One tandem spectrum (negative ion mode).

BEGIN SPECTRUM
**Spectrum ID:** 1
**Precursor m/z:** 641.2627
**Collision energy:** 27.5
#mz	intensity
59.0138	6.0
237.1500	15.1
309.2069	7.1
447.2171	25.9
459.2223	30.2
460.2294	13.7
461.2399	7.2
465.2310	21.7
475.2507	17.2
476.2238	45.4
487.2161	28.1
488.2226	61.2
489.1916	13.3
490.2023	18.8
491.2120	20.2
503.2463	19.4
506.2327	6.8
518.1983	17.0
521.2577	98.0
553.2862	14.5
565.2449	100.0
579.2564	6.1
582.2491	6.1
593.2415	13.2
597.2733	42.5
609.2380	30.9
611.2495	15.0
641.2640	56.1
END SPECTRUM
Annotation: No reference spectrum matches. Formula: undetermined. Mass differences fit CH4O to 609.2380, CO2 to 597.2733, C6H8O6 to 465.2310. By mass alone: 59.0138 C2H3O2-.

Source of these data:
Source given for the study: Coptis chinensis
Mass spectrometer: Q Exactive
Study: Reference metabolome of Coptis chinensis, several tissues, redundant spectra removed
